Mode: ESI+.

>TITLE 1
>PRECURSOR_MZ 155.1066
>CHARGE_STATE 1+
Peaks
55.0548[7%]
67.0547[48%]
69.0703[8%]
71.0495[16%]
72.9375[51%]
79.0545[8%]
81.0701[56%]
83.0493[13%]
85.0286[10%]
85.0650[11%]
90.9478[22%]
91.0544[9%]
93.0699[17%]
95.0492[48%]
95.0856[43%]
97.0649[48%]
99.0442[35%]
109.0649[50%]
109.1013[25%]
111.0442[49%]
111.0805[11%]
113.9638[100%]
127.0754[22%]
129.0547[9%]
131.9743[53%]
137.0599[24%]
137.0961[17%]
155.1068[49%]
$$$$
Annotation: Ion C9H15O2+, likely [M+H]+ of C9H14O2; structure open. Confidence 0.90. tR 78 s.
Peaks:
155.1068 C9H15O2+ (precursor)
137.0961 C9H13O+ (H2O lost)
127.0754 C7H11O2+ (C2H4 lost)
111.0805 C7H11O+ (C2H4O lost)
111.0442 C6H7O2+ (C3H8 lost)
109.1013 C8H13+ (CH2O2 lost)
109.0649 C7H9O+ (C2H6O lost)
99.0442 C5H7O2+ (C4H8 lost)
97.0649 C6H9O+ (C3H6O lost)
95.0856 C7H11+ (C2H4O2 lost)
95.0492 C6H7O+ (C3H8O lost)
93.0699 C7H9+ (C2H6O2 lost)
91.0544 C7H7+ (C2H8O2 lost)
85.0650 C5H9O+ (C4H6O lost)
85.0286 C4H5O2+ (C5H10 lost)
83.0493 C5H7O+ (C4H8O lost)
81.0701 C6H9+ (C3H6O2 lost)
79.0545 C6H7+ (C3H8O2 lost)
71.0495 C4H7O+ (C5H8O lost)
69.0703 C5H9+ (C4H6O2 lost)
67.0547 C5H7+ (C4H8O2 lost)
55.0548 C4H7+

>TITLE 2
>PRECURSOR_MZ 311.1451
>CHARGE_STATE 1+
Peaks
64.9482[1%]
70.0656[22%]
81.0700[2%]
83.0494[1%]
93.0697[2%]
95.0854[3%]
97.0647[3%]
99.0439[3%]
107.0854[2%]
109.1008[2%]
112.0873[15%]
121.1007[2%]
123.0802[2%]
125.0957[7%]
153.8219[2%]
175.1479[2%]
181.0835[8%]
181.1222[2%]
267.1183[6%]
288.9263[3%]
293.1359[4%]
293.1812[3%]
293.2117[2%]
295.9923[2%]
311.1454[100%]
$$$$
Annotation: Precursor loses H2O to 293.1359. Low-mass fragments fit 109.1008 C8H13+, 107.0854 C8H11+, 95.0854 C7H11+, 93.0697 C7H9+, 83.0494 C5H7O+, 81.0700 C6H9+, 70.0656 C4H8N+. Commonly read as 70.0656 (proline immonium), though other structures fit. tR 78 s.

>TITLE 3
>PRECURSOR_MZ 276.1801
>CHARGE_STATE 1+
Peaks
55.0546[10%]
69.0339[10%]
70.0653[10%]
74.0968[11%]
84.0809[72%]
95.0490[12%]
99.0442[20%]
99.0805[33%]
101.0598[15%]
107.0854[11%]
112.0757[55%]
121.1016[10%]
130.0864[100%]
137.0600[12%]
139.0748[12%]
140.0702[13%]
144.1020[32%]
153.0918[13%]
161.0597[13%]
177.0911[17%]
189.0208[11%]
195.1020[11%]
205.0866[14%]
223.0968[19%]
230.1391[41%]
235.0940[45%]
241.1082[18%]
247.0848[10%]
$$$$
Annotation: Tentative composition C13H26NO5+. Confidence 0.83. tR 79 s.
Peaks:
230.1391 C11H20NO4+ (C2H6O lost)
195.1020 C11H15O3+ (C2H11NO2 lost)
177.0911 C11H13O2+ (C2H13NO3 lost)
144.1020 C7H14NO2+
140.0702 C7H10NO2+
139.0748 C8H11O2+
137.0600 C8H9O2+
130.0864 C6H12NO2+
112.0757 C6H10NO+
107.0854 C8H11+
101.0598 C5H9O2+
99.0805 C6H11O+
99.0442 C5H7O2+
95.0490 C6H7O+
84.0809 C5H10N+
74.0968 C4H12N+
70.0653 C4H8N+
69.0339 C4H5O+
55.0546 C4H7+

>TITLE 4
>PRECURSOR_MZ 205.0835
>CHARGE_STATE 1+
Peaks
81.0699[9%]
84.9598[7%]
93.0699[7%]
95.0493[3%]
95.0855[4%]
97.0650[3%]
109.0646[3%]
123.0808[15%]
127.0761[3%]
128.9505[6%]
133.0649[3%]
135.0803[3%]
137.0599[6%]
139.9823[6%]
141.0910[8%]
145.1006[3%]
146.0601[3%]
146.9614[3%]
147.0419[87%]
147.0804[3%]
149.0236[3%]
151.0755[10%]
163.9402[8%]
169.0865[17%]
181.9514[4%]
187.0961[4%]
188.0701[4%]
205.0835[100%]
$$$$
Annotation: Tentative composition C10H14NaO3+. Confidence 0.78. tR 80 s.
Peaks:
205.0835 C10H14NaO3+ (precursor)
169.0865 C9H13O3+ (CHNa lost)
151.0755 C9H11O2+ (CH3NaO lost)
147.0419 C7H8NaO2+ (C3H6O lost)
141.0910 C8H13O2+ (C2HNaO lost)
137.0599 C8H9O2+ (C2H5NaO lost)
95.0855 C7H11+
93.0699 C7H9+
81.0699 C6H9+

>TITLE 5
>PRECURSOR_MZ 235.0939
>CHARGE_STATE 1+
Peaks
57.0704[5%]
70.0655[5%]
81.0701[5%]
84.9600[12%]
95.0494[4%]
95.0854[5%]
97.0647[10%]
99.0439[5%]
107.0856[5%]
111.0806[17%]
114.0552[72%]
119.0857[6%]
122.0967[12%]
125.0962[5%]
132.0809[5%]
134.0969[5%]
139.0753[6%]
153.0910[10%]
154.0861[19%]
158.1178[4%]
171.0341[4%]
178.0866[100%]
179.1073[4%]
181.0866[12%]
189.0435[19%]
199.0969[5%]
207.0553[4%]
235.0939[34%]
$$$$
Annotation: Tentative composition C11H16NaO4+. This scan alone may not settle the call. Much of the strong signal is not assigned to this ion. tR 80 s.

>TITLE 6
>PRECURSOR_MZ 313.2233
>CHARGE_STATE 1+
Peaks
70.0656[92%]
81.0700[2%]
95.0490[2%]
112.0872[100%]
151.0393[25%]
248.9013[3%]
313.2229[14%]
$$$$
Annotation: Candidate ion formulas, none certain: C15H29N4O3+ (score 0.35, explains 85%). Low-mass fragments fit 70.0656 C4H8N+. Commonly read as 70.0656 (proline immonium), though other structures fit. tR 81 s.

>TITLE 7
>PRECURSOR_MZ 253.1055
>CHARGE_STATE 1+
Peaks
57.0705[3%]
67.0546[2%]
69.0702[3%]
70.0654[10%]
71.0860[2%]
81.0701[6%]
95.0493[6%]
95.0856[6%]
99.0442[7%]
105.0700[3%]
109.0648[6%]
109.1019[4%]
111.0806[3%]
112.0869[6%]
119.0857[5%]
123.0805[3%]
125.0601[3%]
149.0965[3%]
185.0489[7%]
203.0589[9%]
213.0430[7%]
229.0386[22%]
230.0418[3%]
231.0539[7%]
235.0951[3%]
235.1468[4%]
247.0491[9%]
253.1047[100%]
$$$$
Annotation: Precursor loses H2O to 235.0951, C2H8NO4P to 112.0869. Low-mass fragments fit 149.0965 C10H13O+, 125.0601 C7H9O2+, 119.0857 C9H11+, 112.0869 C5H10N3+, 111.0806 C7H11O+, 109.1019 C8H13+, 105.0700 C8H9+, 99.0442 C5H7O2+, 95.0856 C7H11+, 95.0493 C6H7O+, 81.0701 C6H9+, 71.0860 C5H11+, 70.0654 C4H8N+, 69.0702 C5H9+, 67.0546 C5H7+, 57.0705 C4H9+. Commonly read as 70.0654 (proline immonium), though other structures fit. tR 82 s.

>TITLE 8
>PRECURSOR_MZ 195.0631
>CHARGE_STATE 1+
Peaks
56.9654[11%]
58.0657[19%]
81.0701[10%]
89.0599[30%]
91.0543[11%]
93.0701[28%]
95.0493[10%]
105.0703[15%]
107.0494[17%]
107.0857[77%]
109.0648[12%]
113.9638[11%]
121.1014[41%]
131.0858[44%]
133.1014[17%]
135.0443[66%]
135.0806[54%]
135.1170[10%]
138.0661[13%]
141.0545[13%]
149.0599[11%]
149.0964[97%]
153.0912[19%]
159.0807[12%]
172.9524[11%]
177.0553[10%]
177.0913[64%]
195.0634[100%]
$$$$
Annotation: Tentative composition C8H12NaO4+. This scan alone may not settle the call. tR 83 s.

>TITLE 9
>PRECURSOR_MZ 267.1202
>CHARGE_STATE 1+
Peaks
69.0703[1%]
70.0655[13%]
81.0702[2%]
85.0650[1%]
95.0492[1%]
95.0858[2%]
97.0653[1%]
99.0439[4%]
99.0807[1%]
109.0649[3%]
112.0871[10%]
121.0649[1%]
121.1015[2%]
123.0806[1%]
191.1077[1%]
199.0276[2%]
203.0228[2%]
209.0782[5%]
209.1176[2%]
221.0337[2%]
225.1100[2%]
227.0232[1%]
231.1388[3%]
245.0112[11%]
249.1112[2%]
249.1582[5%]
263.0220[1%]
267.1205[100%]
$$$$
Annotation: Precursor loses C2H2O to 225.1100. Low-mass fragments fit 109.0649 C7H9O+, 99.0807 C6H11O+, 97.0653 C6H9O+, 95.0858 C7H11+, 95.0492 C6H7O+, 85.0650 C5H9O+, 81.0702 C6H9+, 70.0655 C4H8N+, 69.0703 C5H9+. Commonly read as 70.0655 (proline immonium), though other structures fit. tR 83 s.

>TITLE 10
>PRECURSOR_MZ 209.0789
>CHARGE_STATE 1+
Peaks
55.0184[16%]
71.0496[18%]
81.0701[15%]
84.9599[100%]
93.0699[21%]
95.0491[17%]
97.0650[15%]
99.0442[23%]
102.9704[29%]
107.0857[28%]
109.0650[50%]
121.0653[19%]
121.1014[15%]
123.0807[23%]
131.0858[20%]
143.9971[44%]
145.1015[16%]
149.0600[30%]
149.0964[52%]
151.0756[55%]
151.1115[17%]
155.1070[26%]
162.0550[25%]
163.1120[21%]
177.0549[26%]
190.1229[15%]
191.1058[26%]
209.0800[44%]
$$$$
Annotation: Ion formula C9H14NaO4+; adduct and structure open. This ion alone may not settle the call. tR 83 s.

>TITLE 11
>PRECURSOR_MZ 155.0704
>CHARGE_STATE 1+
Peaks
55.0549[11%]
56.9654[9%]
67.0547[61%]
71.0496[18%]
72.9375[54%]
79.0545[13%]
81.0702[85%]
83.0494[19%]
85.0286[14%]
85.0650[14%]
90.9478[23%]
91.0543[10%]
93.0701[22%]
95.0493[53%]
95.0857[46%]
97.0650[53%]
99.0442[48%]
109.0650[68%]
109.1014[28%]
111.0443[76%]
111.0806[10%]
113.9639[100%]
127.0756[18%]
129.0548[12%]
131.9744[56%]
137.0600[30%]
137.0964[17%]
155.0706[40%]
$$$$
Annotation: Ion formula C8H11O3+; adduct and structure open. Confidence 1.00. tR 83 s.
Peaks:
155.0706 C8H11O3+ (precursor)
137.0600 C8H9O2+ (H2O lost)
129.0548 C6H9O3+ (C2H2 lost)
127.0756 C7H11O2+ (CO lost)
111.0806 C7H11O+ (CO2 lost)
111.0443 C6H7O2+ (C2H4O lost)
109.0650 C7H9O+ (CH2O2 lost)
99.0442 C5H7O2+ (C3H4O lost)
97.0650 C6H9O+ (C2H2O2 lost)
95.0493 C6H7O+ (C2H4O2 lost)
93.0701 C7H9+ (CH2O3 lost)
91.0543 C7H7+ (CH2O2 + H2O lost)
85.0650 C5H9O+ (C3H2O2 lost)
85.0286 C4H5O2+ (C4H6O lost)
83.0494 C5H7O+ (C3H4O2 lost)
81.0702 C6H9+ (C2H2O3 lost)
79.0545 C6H7+ (C2H4O3 lost)
71.0496 C4H7O+ (C4H4O2 lost)
67.0547 C5H7+ (C3H4O3 lost)
55.0549 C4H7+

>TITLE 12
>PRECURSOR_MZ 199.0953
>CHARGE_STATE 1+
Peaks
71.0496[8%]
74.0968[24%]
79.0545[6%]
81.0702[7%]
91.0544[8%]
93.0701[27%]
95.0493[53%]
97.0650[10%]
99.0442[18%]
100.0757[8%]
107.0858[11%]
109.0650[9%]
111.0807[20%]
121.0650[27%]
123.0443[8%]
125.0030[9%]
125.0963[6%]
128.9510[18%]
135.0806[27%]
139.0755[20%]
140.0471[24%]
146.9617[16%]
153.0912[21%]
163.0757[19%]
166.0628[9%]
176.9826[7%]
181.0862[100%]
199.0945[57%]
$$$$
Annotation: Low-mass fragments fit 123.0443 C7H7O2+, 121.0650 C8H9O+, 111.0807 C7H11O+, 109.0650 C7H9O+, 107.0858 C8H11+, 99.0442 C5H7O2+, 97.0650 C6H9O+, 95.0493 C6H7O+, 93.0701 C7H9+, 91.0544 C7H7+, 81.0702 C6H9+, 79.0545 C6H7+, 71.0496 C4H7O+. tR 83 s.

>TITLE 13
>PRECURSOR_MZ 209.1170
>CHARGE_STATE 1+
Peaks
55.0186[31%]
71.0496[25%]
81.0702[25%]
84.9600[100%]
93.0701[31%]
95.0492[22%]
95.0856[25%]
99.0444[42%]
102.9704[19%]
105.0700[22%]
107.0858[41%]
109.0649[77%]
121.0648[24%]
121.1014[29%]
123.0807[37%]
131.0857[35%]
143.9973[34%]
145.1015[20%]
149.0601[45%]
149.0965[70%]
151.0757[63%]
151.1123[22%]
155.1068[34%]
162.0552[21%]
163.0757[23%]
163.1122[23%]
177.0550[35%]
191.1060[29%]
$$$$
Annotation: Ion formula C12H17O3+; adduct and structure open. Confidence 1.00. tR 84 s.
Peaks:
191.1060 C12H15O2+ (H2O lost)
163.1122 C11H15O+ (CH2O2 lost)
163.0757 C10H11O2+ (C2H6O lost)
155.1068 C9H15O2+ (C3H2O lost)
151.1123 C10H15O+ (C2H2O2 lost)
151.0757 C9H11O2+ (C3H6O lost)
149.0965 C10H13O+ (C2H4O2 lost)
149.0601 C9H9O2+ (C3H8O lost)
145.1015 C11H13+ (CH2O2 + H2O lost)
131.0857 C10H11+ (C2H6O3 lost)
121.0648 C8H9O+ (C4H8O2 lost)
109.0649 C7H9O+
107.0858 C8H11+
105.0700 C8H9+
99.0444 C5H7O2+
95.0856 C7H11+
95.0492 C6H7O+
93.0701 C7H9+
81.0702 C6H9+
71.0496 C4H7O+
55.0186 C3H3O+

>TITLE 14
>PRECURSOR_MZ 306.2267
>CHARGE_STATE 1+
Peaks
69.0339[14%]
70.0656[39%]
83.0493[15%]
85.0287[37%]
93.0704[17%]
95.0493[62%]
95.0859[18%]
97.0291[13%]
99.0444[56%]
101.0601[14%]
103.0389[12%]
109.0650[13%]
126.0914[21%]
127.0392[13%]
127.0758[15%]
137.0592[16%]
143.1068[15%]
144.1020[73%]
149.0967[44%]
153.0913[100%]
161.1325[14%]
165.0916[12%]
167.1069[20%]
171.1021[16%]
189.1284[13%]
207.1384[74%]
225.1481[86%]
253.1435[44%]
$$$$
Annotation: Tentative composition C15H32NO5+. This scan alone may not settle the call. Confidence 0.81. tR 84 s.
Peaks:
225.1481 C13H21O3+ (C2H11NO2 lost)
207.1384 C13H19O2+ (C2H13NO3 lost)
189.1284 C13H17O+
167.1069 C10H15O2+
165.0916 C10H13O2+
161.1325 C12H17+
153.0913 C9H13O2+
149.0967 C10H13O+
143.1068 C8H15O2+
137.0592 C8H9O2+
127.0758 C7H11O2+
127.0392 C6H7O3+
109.0650 C7H9O+
103.0389 C4H7O3+
101.0601 C5H9O2+
99.0444 C5H7O2+
97.0291 C5H5O2+
95.0859 C7H11+
95.0493 C6H7O+
93.0704 C7H9+
85.0287 C4H5O2+
83.0493 C5H7O+
69.0339 C4H5O+

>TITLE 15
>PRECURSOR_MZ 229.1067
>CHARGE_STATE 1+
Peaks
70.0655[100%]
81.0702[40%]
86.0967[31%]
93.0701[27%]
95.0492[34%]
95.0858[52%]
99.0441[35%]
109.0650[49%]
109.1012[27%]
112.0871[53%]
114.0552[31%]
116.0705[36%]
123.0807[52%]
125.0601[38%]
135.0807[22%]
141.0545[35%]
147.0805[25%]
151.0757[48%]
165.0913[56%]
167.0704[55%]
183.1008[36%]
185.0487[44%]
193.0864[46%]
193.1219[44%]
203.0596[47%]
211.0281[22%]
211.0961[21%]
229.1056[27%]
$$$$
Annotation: Precursor loses H2O to 211.0961, 2 H2O to 193.0864, CH2O2 to 183.1008, CH2O2 + H2O to 165.0913. Low-mass fragments fit 125.0601 C7H9O2+, 109.1012 C8H13+, 109.0650 C7H9O+, 95.0858 C7H11+, 93.0701 C7H9+, 86.0967 C5H12N+, 81.0702 C6H9+, 70.0655 C4H8N+. Commonly read as 86.0967 (leucine or isoleucine immonium), 70.0655 (proline immonium), though other structures fit. tR 85 s.

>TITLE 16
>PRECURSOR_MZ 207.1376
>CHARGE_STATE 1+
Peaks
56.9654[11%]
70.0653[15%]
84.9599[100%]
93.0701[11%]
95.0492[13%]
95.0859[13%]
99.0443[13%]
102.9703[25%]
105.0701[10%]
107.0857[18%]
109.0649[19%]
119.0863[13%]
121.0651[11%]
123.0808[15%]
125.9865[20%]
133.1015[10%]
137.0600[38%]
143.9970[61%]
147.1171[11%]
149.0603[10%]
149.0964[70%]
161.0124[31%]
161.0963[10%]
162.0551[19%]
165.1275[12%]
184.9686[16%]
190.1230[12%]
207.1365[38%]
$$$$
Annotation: Precursor loses C2H2O to 165.1275, C2H4O2 to 147.1171. Low-mass fragments fit 149.0964 C10H13O+, 147.1171 C11H15+, 121.0651 C8H9O+, 119.0863 C9H11+, 107.0857 C8H11+, 105.0701 C8H9+, 99.0443 C5H7O2+, 95.0859 C7H11+, 95.0492 C6H7O+, 93.0701 C7H9+, 70.0653 C4H8N+. tR 85 s.

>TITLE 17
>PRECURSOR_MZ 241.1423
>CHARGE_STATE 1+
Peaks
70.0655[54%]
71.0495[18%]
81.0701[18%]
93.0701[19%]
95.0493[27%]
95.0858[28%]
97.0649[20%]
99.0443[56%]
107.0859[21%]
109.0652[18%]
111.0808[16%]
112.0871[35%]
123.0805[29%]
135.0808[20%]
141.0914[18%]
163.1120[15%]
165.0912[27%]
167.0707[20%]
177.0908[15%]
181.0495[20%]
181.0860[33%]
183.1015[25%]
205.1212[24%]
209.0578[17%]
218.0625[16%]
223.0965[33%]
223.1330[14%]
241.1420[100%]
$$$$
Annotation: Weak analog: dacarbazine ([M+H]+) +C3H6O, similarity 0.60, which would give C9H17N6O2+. Precursor loses H2O to 223.1330, 2 H2O to 205.1212. Low-mass fragments fit 163.1120 C11H15O+, 141.0914 C8H13O2+, 111.0808 C7H11O+, 109.0652 C7H9O+, 107.0859 C8H11+, 99.0443 C5H7O2+, 97.0649 C6H9O+, 95.0858 C7H11+, 95.0493 C6H7O+, 93.0701 C7H9+, 81.0701 C6H9+, 71.0495 C4H7O+, 70.0655 C4H8N+. Commonly read as 70.0655 (proline immonium), though other structures fit. tR 87 s.

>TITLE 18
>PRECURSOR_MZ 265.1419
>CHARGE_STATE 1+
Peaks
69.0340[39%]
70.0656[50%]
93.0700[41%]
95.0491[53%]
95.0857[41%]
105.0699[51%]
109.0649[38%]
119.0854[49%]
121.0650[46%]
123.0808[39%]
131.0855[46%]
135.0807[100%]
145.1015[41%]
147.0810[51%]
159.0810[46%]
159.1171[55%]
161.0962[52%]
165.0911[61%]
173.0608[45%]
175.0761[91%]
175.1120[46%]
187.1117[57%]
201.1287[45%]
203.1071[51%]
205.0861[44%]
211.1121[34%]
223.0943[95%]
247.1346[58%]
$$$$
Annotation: Precursor loses C3H6 to 223.0943. Low-mass fragments fit 159.1171 C12H15+, 145.1015 C11H13+, 131.0855 C10H11+, 121.0650 C8H9O+, 119.0854 C9H11+, 109.0649 C7H9O+, 105.0699 C8H9+, 95.0857 C7H11+, 93.0700 C7H9+, 70.0656 C4H8N+, 69.0340 C4H5O+. Commonly read as 70.0656 (proline immonium), though other structures fit. tR 87 s.

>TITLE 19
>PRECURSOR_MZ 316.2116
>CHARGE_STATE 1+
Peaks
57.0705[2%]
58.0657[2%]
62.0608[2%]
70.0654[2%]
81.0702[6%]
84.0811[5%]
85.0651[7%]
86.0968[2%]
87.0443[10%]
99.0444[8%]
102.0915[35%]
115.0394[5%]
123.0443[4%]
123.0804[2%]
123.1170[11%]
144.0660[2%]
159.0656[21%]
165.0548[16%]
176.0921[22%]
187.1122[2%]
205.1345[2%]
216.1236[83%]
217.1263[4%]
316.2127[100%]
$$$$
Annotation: [M+H]+ of C16H29NO5; best candidate, uncertain: COC(=O)CCC(=O)OCCN1C(C)(C)CC(O)CC1(C)C. Confidence 0.62. tR 87 s.
Peaks:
316.2127 C16H30NO5+ (precursor)
216.1236 C10H18NO4+
176.0921 C7H14NO4+
165.0548 C9H9O3+
159.0656 C7H11O4+
123.1170 C9H15+
123.0443 C7H7O2+
115.0394 C5H7O3+
102.0915 C5H12NO+
99.0444 C5H7O2+
87.0443 C4H7O2+
85.0651 C5H9O+
84.0811 C5H10N+
81.0702 C6H9+
Possible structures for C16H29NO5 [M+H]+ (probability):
COC(=O)CCC(=O)OCCN1C(C)(C)CC(O)CC1(C)C, p=62%
C=C(CC(=O)OC)OOCCN1C(C)(C)CC(O)CC1(C)C, p=6%
COC(=O)CCC(=O)OCCN1C(C)(C)CCC(O)C1(C)C, p=3%
none of these, p=29%

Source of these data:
Sample origin: Homo sapiens
Mass spectrometer: Q Exactive
Extract: ethanol-water (9:1)
Clinical group: healthy
Material: anal region
Method: C18 positive ESI, Q Exactive
Data set: Amerindians UrbanizationGradient
Keywords: feces, urine, skin, urban
